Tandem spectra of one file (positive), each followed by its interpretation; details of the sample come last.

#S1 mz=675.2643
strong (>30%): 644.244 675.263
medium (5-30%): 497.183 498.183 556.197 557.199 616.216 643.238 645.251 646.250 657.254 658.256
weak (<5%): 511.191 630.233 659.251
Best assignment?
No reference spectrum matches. No confident formula. Neutral losses: H2O to 657.254, CH4O to 643.238. RT 288 s.

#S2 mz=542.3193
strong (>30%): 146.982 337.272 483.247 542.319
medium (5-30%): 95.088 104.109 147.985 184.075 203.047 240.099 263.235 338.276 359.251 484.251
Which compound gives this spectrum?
C26H50NNaO7P+; most likely C26H50NO7P as [M+Na]+. No structure assigned. Likely class: Glycerophospholipids. RT 329 s.
Peak assignments: 146.982 = C2H5NaO4P+ | 184.075 = C12H10NO+ | 337.272 = C19H38NaO3+ | 483.247 = C23H41NaO7P+ loss of C3H9N | 542.319 = C26H50NNaO7P+ (precursor)

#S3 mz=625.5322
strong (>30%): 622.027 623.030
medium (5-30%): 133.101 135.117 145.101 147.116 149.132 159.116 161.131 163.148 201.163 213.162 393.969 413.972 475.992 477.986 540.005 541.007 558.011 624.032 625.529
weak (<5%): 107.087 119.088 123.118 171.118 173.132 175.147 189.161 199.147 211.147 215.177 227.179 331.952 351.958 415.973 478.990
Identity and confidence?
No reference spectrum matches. No confident formula. Small ions: 163.148 C12H19+, 159.116 C12H15+, 149.132 C11H17+, 145.101 C11H13+, 135.117 C10H15+, 133.101 C10H13+. RT 498 s.

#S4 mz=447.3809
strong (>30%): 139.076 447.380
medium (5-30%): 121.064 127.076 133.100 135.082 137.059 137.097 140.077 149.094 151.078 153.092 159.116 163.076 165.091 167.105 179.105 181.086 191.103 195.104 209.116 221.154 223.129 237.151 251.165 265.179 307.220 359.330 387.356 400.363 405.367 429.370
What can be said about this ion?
C29H51O3+; most likely C29H50O3 as [M+H]+. No structure assigned. RT 540 s.
Peak assignments: 121.064 = C8H9O+ | 127.076 = C7H11O2+ | 133.100 = C10H13+ | 137.097 = C9H13O+ | 139.076 = C8H11O2+ | 159.116 = C12H15+ | 163.076 = C10H11O2+ | 165.091 = C10H13O2+ | 181.086 = C10H13O3+ | 209.116 = C12H17O3+ | 221.154 = C14H21O2+ | 251.165 = C15H23O3+ | 265.179 = C16H25O3+ | 359.330 = C25H43O+ loss of C4H8O2 | 429.370 = C29H49O2+ loss of H2O | 447.380 = C29H51O3+ (precursor)
Chance of each structure for C29H50O3 [M+H]+: CC1=C(C)C(=O)C2(CCC(C)CCCC(C)CCCC(C)CCCC(C)C)OC2(C)C1=O: 0.15 | CC1=C(C)C2=C(CCC(C)(CCCC(C)CCCC(C)CCCC(C)C)O2)C(C)(O)C1=O: 0.09 | CC1=C(C)C(C)(O)C(=O)C2=C1OC(C)(CCCC(C)CCCC(C)CCCC(C)C)CC2: 0.07 | none of these: 0.69

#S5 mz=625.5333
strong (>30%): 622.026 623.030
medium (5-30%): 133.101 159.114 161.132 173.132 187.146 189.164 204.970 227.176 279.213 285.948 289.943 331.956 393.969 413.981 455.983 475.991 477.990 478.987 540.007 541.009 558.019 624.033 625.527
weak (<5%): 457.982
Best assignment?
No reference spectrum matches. No confident formula. Small ions: 161.132 C12H17+, 133.101 C10H13+. RT 542 s.

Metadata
Source: Solanum lycopersicum
Acquired on: maXis
Study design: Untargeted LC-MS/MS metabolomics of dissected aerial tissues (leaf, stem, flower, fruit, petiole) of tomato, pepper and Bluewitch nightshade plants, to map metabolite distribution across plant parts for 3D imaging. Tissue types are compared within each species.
Material: petiole
Method: maXis QTOF, C18, positive mode
Dataset: 3D Nightshade MaXis
Tags: Plant, Metabolomics, Untargeted Metabolomics, Nightshade
MassIVE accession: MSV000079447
